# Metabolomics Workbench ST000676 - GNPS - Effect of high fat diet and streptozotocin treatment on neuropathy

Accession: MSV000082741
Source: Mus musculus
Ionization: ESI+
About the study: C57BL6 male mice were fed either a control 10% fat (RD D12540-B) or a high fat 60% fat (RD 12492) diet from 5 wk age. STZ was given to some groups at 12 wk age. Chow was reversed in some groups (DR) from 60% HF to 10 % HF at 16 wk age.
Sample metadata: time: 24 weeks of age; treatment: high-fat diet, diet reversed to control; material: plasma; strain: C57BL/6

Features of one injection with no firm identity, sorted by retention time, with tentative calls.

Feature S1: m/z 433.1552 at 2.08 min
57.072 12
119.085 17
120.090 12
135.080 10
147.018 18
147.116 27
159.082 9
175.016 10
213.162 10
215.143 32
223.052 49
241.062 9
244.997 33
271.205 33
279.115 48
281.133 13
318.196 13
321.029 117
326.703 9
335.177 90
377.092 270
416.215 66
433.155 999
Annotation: Neutral losses: C4H8 to 377.092, H3PO4 to 335.177. By mass alone: 119.085 C9H11+.

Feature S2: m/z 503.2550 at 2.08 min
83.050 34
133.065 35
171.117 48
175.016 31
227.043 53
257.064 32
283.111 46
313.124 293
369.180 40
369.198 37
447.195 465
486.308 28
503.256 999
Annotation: By mass alone: 171.117 C13H15+, 83.050 C5H7O+.

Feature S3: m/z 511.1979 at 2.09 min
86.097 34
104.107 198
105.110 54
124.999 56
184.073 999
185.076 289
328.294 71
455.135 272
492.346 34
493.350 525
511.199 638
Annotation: Neutral losses: C4H8 to 455.135. By mass alone: 104.107 C5H14NO+.

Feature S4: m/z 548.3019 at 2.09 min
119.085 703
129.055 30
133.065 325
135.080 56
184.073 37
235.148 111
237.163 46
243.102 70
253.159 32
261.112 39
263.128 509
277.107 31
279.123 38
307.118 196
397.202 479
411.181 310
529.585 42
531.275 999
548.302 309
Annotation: Neutral losses: NH3 to 531.275. Ion formula probably C33H42NO6+. Confidence 0.90.

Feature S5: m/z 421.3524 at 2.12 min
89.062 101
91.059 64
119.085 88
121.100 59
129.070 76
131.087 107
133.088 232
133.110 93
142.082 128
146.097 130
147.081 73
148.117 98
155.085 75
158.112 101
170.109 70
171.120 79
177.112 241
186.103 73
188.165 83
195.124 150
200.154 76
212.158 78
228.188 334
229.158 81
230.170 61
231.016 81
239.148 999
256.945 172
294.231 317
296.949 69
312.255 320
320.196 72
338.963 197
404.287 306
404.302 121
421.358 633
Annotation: By mass alone: 146.097 C10H12N+, 129.070 C10H9+, 119.085 C9H11+.

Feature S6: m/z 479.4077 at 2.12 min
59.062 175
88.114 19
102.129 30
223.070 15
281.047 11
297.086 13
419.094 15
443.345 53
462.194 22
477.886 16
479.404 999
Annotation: Ion formula C25H55N2O6+; adduct and structure open. This ion alone may not settle the call.

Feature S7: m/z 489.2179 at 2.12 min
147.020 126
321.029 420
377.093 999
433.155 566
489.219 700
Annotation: Neutral losses: C4H8 to 433.155. Ion formula probably C23H39O7P2+. This ion alone may not settle the call. Confidence 0.79.

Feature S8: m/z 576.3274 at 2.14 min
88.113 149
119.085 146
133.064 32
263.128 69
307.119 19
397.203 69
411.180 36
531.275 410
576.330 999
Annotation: By mass alone: 119.085 C9H11+, 88.113 C5H14N+.

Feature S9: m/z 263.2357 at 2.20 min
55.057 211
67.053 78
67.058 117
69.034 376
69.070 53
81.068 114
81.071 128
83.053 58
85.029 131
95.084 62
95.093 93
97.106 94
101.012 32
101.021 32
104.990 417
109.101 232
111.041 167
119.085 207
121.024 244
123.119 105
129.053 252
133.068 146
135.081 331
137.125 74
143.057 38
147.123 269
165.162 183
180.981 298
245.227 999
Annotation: Ion formula C18H31O+; adduct and structure open. This scan alone may not settle the call.

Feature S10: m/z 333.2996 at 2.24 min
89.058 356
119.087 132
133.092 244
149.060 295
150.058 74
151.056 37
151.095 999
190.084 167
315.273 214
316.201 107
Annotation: C19H41O4+; most likely C19H40O4 as [M+H]+. No structure assigned. This scan alone may not settle the call. Confidence 0.90.
Candidates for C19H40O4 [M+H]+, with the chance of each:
2-[2-(2-tridecoxyethoxy)ethoxy]ethanol, CCCCCCCCCCCCCOCCOCCOCCO (0.37)
2-[2-[2-(11-methyldodecoxy)ethoxy]ethoxy]ethanol, CC(C)CCCCCCCCCCOCCOCCOCCO (0.04)
none of these (0.59)

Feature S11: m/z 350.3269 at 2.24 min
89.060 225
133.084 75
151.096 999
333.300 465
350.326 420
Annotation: Neutral losses: NH3 to 333.300. [M+NH4]+ of C19H40O4; a weak lead is 2-[2-(2-tridecoxyethoxy)ethoxy]ethanol, CCCCCCCCCCCCCOCCOCCOCCO or something close to it. Confidence 0.51.
Candidates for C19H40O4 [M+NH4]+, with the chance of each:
2-[2-(2-tridecoxyethoxy)ethoxy]ethanol, CCCCCCCCCCCCCOCCOCCOCCO (0.51)
none of these (0.49)

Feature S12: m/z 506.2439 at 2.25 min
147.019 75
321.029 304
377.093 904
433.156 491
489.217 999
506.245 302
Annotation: Neutral losses: NH3 to 489.217. C23H42NO7P2+; most likely C23H38O7P2 as [M+NH4]+. No structure assigned. Confidence 0.81.
Candidates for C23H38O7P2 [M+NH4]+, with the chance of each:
CC(C)(C)c1cc(C(C)(C)C)c(OP2OCC3(CO2)COP(=O)(O)OC3)c(C(C)(C)C)c1 (in silico) (0.18)
none of these (0.82)

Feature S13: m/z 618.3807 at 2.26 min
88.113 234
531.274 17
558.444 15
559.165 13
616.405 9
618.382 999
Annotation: By mass alone: 88.113 C5H14N+. Tentative formulas, best first: C38H52NO6+ (score 0.08, explains 65%).

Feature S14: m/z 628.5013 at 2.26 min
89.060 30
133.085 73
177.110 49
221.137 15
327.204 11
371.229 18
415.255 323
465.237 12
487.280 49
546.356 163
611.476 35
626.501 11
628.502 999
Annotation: C32H70NO10+; most likely C32H66O10 as [M+NH4]+. No structure assigned. Confidence 0.85.
Candidates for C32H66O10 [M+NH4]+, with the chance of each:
CCCCCCCCCCCCCCOCCOCCOCCOCCOCCOCCOCCOCCOCCO (0.44)
CCCCCCCCCCCCC(C)OCCOCCOCCOCCOCCOCCOCCOCCOCCO (in silico) (0.03)
none of these (0.53)

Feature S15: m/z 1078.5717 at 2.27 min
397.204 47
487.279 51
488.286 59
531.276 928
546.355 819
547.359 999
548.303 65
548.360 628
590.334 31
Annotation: Ion formula probably C66H80NO12+. This ion alone may not settle the call. Some main peaks are unassigned, so the spectrum may be mixed.

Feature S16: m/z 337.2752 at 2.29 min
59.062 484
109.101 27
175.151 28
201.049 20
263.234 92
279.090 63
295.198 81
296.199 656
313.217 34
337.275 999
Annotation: Ion formula probably C21H37O3+.
